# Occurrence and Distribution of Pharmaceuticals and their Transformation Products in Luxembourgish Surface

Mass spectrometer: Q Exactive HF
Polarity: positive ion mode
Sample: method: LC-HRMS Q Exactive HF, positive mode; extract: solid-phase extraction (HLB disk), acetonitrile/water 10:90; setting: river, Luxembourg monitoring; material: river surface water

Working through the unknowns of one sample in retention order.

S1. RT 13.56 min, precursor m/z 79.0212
79.021:100[precursor] 63.998:56 61.011:19[C2H5S+ loss of H2O] 62.019:5 62.990:2
-> Best structure, with high confidence: Dimethyl sulfoxide, C[S+](C)[O-] (C2H6OS, [M+H]+). Confidence 0.90.
Chance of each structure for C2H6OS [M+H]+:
- Dimethyl sulfoxide, C[S+](C)[O-]: 0.90
- none of these: 0.10

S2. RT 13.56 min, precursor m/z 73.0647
55.054:100[C4H7+ loss of H2O] 73.065:67[precursor] 53.039:4
-> Ion C4H9O+, likely [M+H]+ of C4H8O; structure open. Likely class: Organooxygen compounds. Confidence 0.95.
Chance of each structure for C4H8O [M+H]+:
- Butanone, CCC(C)=O: 0.47
- 2-methylpropanal, CC(C)C=O: 0.11
- none of these: 0.42

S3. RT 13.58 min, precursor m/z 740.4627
89.060:100[C4H9O2+ (*CCOCCO)] 133.086:45[C6H13O3+ (*CCOCCOCCO)] 87.044:17[C4H7O2+] 177.112:7[C8H17O4+ (*CCOCCOCCOCCO)] 131.070:4
-> Likely HO-PEG16-OH, OCCOCCOCCOCCOCCOCCOCCOCCOCCOCCOCCOCCOCCOCCOCCOCCO (C32H66O17, [M+NH4]+). Confidence 0.84.
Chance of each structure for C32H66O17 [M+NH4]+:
- HO-PEG16-OH, OCCOCCOCCOCCOCCOCCOCCOCCOCCOCCOCCOCCOCCOCCOCCOCCO: 0.84
- none of these: 0.16

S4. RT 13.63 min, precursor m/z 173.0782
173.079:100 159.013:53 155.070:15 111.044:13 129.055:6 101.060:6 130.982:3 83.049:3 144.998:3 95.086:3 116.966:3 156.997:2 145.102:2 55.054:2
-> Best ion formula, uncertain: C6H14NaO4+. This spectrum alone may not be enough to confirm it.

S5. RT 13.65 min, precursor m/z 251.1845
59.049:100[C3H7O+] 117.091:18[C6H13O2+] 98.984:13 57.034:8[C3H5O+] 104.071:7 233.117:6 233.153:6 191.106:4 152.047:4 148.077:4 204.103:3 205.122:3
-> [M+H]+ of C12H26O5; best candidate, uncertain: Tetrapropylene glycol, CC(O)COC(C)COC(C)COC(C)CO. Confidence 0.68.
Chance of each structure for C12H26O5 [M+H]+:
- Tetrapropylene glycol, CC(O)COC(C)COC(C)COC(C)CO: 0.68
- CC(O)COC(C)COCC(C)OCC(C)O: 0.04
- 1-[2-[2-(2-hydroxypropoxy)propoxy]propoxy]propan-2-ol, CC(O)COCC(C)OCC(C)OCC(C)O: 0.03
- none of these: 0.25

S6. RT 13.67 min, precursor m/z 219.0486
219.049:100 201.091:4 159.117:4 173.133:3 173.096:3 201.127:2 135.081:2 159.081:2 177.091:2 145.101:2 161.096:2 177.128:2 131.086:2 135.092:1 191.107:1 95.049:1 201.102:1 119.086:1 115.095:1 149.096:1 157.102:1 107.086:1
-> Best ion formula, uncertain: C12H11O2S+. This spectrum alone may not be enough to confirm it.

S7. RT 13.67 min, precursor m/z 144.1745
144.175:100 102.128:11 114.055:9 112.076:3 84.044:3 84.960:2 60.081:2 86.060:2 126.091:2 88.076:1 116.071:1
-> Likely Tripropylamine, CCCN(CCC)CCC (C9H21N, [M+H]+).

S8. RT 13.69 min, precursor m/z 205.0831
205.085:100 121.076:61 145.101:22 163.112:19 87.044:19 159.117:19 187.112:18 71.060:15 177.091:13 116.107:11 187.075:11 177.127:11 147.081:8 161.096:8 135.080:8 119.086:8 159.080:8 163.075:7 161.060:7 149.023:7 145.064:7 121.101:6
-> Best ion formula, uncertain: C10H14NaO3+. This spectrum alone may not be enough to confirm it.
